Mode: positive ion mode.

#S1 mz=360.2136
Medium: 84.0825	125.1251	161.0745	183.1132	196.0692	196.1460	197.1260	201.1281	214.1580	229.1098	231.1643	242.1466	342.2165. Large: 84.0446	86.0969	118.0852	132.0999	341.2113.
Best ion formula, uncertain: C16H30N3O6+. This scan alone may not settle the call. Elutes at 2.1 min.

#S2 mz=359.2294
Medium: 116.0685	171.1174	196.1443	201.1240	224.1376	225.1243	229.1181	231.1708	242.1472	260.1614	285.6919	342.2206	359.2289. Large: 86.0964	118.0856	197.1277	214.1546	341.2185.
Best ion formula, uncertain: C16H31N4O5+. This scan alone may not settle the call. Elutes at 2.1 min.
Peak assignments: 86.0964: C5H12N+ | 118.0856: C5H12NO2+ | 171.1174: C13H15+ | 196.1443: C10H18N3O+ | 197.1277: C10H17N2O2+ | 201.1240: C9H17N2O3+ | 214.1546: C10H20N3O2+ | 229.1181: C10H17N2O4+ | 231.1708: C11H23N2O3+ | 341.2185: C16H29N4O4+ (H2O lost) | 359.2289: precursor

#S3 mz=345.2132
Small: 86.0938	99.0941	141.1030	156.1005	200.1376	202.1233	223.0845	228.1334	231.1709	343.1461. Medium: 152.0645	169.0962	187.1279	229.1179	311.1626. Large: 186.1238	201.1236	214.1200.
C15H29N4O5+; most likely C15H28N4O5 as [M+H]+. No structure assigned. This scan alone may not settle the call. Elutes at 2.2 min.
Chance of each structure for C15H28N4O5 [M+H]+: Asn-Ile-Val, CCC(C)C(NC(=O)C(N)CC(N)=O)C(=O)NC(C(=O)O)C(C)C 0.23 | Leu-Asn-Val, CC(C)CC(N)C(=O)NC(CC(N)=O)C(=O)NC(C(=O)O)C(C)C 0.08 | Ile-Asn-Val, CCC(C)C(N)C(=O)NC(CC(N)=O)C(=O)NC(C(=O)O)C(C)C 0.05 | Asn-Leu-Val, CC(C)CC(NC(=O)C(N)CC(N)=O)C(=O)NC(C(=O)O)C(C)C 0.03 | CCCC(NC(=O)C(NC(=O)C(N)CC(N)=O)C(C)CC)C(=O)O (in silico) 0.03 | not listed 0.58
Peak assignments: 141.1030: C7H13N2O+ | 169.0962: C8H13N2O2+ | 186.1238: C8H16N3O2+ | 201.1236: C9H17N2O3+ | 202.1233: C13H16NO+ | 228.1334: C10H18N3O3+ | 229.1179: C10H17N2O4+ | 231.1709: C11H23N2O3+
